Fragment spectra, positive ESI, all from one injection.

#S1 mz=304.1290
{"data": [[70.0628, 7], [85.0755, 8, "C4H9N2+"], [86.0964, 7, "C5H12N+"], [144.0804, 100, "C10H10N+ loss of C5H8N2O4"], [145.0828, 15], [154.0634, 17], [156.0779, 10], [161.9993, 9], [170.0614, 20], [171.0915, 35, "C11H11N2+ loss of C4H7NO4"], [182.0591, 9, "C12H8NO+ loss of C3H10N2O3"], [199.0851, 8, "C12H11N2O+ loss of C3H7NO3"], [223.0363, 7], [227.8809, 14]]}
Best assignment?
C15H18N3O4+; most likely C15H17N3O4 as [M+H]+. No structure assigned. A better scan would help confirm this. Observed at 101 s.

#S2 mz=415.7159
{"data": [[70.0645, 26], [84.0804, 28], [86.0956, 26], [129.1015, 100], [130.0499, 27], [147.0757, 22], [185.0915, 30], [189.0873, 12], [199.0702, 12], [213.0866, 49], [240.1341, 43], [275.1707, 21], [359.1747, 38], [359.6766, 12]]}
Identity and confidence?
Small ions: 147.0757 C5H11N2O3+, 130.0499 C5H8NO3+, 86.0956 C5H12N+, 84.0804 C5H10N+, 70.0645 C4H8N+. Observed at 119 s.

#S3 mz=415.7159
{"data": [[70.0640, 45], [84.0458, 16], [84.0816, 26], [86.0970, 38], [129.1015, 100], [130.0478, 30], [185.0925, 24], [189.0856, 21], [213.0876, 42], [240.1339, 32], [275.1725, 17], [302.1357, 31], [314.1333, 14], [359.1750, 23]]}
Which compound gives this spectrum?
Not annotated. Observed at 116 s.

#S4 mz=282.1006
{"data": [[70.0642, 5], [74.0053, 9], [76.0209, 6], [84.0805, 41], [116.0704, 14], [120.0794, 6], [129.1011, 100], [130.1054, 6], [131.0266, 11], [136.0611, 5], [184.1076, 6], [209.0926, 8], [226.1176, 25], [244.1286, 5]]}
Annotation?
Small ions: 116.0704 C5H10NO2+, 84.0805 C5H10N+, 70.0642 C4H8N+. Observed at 117 s.

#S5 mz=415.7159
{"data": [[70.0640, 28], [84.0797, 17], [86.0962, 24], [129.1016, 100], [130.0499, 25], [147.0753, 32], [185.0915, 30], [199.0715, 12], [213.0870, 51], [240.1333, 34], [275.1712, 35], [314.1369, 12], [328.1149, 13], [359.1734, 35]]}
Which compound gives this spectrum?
Small ions: 147.0753 C5H11N2O3+, 130.0499 C5H8NO3+, 86.0962 C5H12N+, 84.0797 C5H10N+, 70.0640 C4H8N+. Observed at 117 s.

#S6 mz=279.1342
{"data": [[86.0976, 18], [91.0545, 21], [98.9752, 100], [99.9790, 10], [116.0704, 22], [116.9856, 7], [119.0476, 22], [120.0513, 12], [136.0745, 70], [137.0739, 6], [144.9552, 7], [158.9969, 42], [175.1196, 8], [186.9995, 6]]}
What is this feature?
The ion is C14H19N2O4+. Some main peaks are unassigned, so the spectrum may be mixed. Observed at 85 s.

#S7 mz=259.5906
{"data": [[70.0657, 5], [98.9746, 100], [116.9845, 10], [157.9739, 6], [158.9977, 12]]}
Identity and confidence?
Likely inorganic or metal-containing ion. A better scan would help confirm this. Observed at 108 s.

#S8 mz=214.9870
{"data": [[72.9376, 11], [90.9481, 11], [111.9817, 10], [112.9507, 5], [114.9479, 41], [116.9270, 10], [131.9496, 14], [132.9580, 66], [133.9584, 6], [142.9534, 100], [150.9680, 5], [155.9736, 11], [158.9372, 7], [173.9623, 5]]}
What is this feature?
Likely inorganic or metal-containing ion. Observed at 84 s.

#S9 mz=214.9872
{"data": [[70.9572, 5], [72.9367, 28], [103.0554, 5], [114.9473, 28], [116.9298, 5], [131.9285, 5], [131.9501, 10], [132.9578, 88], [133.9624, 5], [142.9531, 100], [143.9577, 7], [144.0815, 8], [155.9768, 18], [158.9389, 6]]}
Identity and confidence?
Likely inorganic or metal-containing ion. Observed at 88 s.

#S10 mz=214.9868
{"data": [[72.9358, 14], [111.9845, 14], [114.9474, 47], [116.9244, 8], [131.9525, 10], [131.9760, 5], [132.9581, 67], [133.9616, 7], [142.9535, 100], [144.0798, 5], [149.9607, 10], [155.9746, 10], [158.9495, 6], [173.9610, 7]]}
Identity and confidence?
Likely inorganic or metal-containing ion. Observed at 86 s.

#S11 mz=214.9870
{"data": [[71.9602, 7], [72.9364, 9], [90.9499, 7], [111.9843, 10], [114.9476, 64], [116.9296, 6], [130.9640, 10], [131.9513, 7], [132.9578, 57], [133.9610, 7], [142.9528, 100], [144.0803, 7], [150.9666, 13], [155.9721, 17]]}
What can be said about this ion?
Likely inorganic or metal-containing ion. Observed at 102 s.

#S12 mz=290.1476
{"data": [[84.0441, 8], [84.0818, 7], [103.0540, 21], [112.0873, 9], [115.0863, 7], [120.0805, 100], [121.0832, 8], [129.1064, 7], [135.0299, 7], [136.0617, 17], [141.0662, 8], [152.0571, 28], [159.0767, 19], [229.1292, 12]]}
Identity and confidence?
Small ions: 120.0805 C8H10N+, 115.0863 C5H11N2O+, 103.0540 C8H7+, 84.0441 C4H6NO+. Observed at 119 s.

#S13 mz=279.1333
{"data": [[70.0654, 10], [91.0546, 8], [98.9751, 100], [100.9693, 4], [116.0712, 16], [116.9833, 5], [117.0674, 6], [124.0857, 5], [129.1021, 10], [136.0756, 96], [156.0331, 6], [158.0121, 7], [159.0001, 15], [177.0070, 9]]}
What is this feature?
The ion is C14H19N2O4+. A better scan would help confirm this. Observed at 91 s.

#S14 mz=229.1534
{"data": [[68.0489, 5, "C4H6N+ loss of C7H15NO3"], [70.0648, 27, "C4H8N+ loss of C7H13NO3"], [84.0795, 7, "C5H10N+ loss of C6H11NO3"], [86.0953, 20, "C5H12N+ loss of C6H9NO3"], [87.0993, 11], [88.0398, 5, "C3H6NO2+ loss of C8H15NO"], [110.0689, 5], [116.0704, 100, "C5H10NO2+ loss of C6H11NO"], [120.0820, 7], [132.0802, 11, "C9H10N+ loss of C2H11NO3"], [170.0592, 9], [209.1017, 5], [223.0870, 8]]}
What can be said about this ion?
C11H21N2O3+; most likely C11H20N2O3 as [M+H]+. No structure assigned. Likely class: Carboxylic acids and derivatives. Observed at 115 s.
Possible structures for C11H20N2O3 [M+H]+ (probability): 0.16 H-Ile-Pro-OH, CCC(C)C(N)C(=O)N1CCCC1C(=O)O; 0.06 Leucylproline, CC(C)CC(N)C(=O)N1CCCC1C(=O)O; 0.78 not listed

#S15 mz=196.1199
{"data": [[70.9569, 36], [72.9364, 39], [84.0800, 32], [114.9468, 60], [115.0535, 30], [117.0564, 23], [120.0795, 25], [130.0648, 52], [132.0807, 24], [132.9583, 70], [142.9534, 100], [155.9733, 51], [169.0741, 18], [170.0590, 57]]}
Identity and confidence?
Small ions: 120.0795 C8H10N+. Observed at 75 s.

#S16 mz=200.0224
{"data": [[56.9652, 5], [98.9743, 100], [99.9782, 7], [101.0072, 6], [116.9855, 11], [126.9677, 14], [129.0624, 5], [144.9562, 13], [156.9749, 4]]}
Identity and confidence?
Likely inorganic or metal-containing ion. Observed at 93 s.

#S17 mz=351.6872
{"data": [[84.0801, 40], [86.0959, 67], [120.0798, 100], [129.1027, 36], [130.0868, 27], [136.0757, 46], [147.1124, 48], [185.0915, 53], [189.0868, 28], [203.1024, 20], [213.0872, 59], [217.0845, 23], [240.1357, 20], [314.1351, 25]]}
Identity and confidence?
Small ions: 147.1124 C6H15N2O2+, 136.0757 C8H10NO+, 120.0798 C8H10N+, 86.0959 C5H12N+, 84.0801 C5H10N+. Observed at 119 s.

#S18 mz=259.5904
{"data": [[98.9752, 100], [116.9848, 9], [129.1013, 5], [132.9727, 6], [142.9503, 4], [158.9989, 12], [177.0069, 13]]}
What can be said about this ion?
Likely inorganic or metal-containing ion. A better scan would help confirm this. Observed at 103 s.

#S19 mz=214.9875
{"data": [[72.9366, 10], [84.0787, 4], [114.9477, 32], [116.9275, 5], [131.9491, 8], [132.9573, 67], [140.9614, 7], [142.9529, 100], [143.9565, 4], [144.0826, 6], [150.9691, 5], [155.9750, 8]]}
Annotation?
Likely inorganic or metal-containing ion. Observed at 105 s.

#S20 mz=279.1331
{"data": [[70.0639, 11, "C4H8N+"], [91.0543, 20, "C7H7+ loss of C7H12N2O4"], [92.0483, 7, "C6H6N+ loss of C8H13NO4"], [98.9742, 100], [116.0697, 52, "C5H10NO2+ loss of C9H9NO2"], [116.9844, 16], [119.0492, 14, "C8H7O+ loss of C6H12N2O3"], [120.0811, 7, "C8H10N+ loss of C6H9NO4"], [124.0895, 13], [129.1009, 12, "C6H13N2O+ loss of C8H6O3"], [136.0752, 56, "C8H10NO+ loss of C6H9NO3"], [158.9948, 25], [175.1196, 7], [186.0326, 8]]}
What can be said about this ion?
The ion is C14H19N2O4+. Likely class: Carboxylic acids and derivatives. Observed at 86 s.

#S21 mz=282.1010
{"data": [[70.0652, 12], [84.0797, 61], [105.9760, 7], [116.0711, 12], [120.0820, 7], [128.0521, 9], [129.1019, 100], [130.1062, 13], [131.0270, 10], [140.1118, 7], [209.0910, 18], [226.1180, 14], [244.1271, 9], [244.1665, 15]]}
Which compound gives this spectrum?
Small ions: 129.1019 C6H13N2O+, 84.0797 C5H10N+, 70.0652 C4H8N+. Ranked ion formulas (unconfirmed): C11H16N5O2S+ (45% of fragment height). Observed at 108 s.

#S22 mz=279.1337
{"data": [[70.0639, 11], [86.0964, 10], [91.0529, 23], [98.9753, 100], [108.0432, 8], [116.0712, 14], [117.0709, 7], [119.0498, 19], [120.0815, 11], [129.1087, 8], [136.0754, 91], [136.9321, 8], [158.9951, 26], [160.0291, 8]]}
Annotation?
The ion is C14H19N2O4+. Observed at 92 s.

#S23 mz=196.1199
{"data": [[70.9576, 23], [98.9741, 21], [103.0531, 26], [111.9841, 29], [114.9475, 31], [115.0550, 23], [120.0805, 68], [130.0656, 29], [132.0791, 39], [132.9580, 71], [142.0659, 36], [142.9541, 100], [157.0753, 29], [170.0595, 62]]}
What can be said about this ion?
Small ions: 120.0805 C8H10N+. Observed at 96 s.

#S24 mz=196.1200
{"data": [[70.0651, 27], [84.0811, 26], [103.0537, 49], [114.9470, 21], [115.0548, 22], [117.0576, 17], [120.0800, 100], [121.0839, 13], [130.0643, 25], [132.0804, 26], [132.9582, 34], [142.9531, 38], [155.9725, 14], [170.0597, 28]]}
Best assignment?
Small ions: 120.0800 C8H10N+. Observed at 110 s.

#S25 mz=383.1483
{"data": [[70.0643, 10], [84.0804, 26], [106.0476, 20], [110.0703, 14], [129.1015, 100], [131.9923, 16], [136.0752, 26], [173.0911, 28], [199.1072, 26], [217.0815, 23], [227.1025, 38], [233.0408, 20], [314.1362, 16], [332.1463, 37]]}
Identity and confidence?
Small ions: 173.0911 C7H13N2O3+, 136.0752 C8H10NO+, 110.0703 C5H8N3+, 84.0804 C5H10N+, 70.0643 C4H8N+. Observed at 115 s.

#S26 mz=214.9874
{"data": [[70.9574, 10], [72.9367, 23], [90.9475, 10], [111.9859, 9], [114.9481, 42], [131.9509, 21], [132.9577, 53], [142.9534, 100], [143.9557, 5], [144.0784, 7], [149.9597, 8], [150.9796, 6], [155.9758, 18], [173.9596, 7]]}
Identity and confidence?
Likely inorganic or metal-containing ion. Observed at 104 s.

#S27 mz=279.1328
{"data": [[70.0643, 15, "C4H8N+"], [91.0541, 20, "C7H7+ loss of C7H12N2O4"], [98.9746, 100], [108.0443, 12, "C6H6NO+ loss of C8H13NO3"], [116.0696, 33, "C5H10NO2+ loss of C9H9NO2"], [116.9876, 11], [119.0488, 22, "C8H7O+ loss of C6H12N2O3"], [120.0831, 11], [129.1018, 18, "C6H13N2O+ loss of C8H6O3"], [136.0752, 99, "C8H10NO+ loss of C6H9NO3"], [136.9304, 10], [137.0817, 15], [156.0188, 9], [158.9958, 36]]}
Annotation?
The ion is C14H19N2O4+. Likely class: Carboxylic acids and derivatives. Observed at 90 s.

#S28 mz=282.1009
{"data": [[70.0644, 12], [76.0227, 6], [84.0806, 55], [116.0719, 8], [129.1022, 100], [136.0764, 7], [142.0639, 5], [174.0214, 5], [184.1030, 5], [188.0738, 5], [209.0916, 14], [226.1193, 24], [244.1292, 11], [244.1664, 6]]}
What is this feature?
Small ions: 142.0639 C10H8N+, 129.1022 C6H13N2O+, 84.0806 C5H10N+, 70.0644 C4H8N+. Ranked ion formulas (unconfirmed): C11H16N5O2S+ (50% of fragment height). Observed at 110 s.

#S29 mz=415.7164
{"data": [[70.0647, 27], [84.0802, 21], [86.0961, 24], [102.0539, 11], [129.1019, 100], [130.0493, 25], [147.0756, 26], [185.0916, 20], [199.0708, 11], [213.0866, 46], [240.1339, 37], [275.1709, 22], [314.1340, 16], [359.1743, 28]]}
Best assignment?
Small ions: 147.0756 C5H11N2O3+, 130.0493 C5H8NO3+, 129.1019 C6H13N2O+, 102.0539 C4H8NO2+, 86.0961 C5H12N+, 84.0802 C5H10N+, 70.0647 C4H8N+. Observed at 120 s.

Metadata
Species: Pseudomonas aeruginosa
MS platform: impact
Setting: static 24-well plate, 37 C
Time: 72 h
Medium: ASMDM artificial sputum medium
Strain: PAO1
Porcine gastric mucin % w/v: 1
Title: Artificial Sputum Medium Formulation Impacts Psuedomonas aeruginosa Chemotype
Tags: artificial sputum medium, ASM, Biofilm
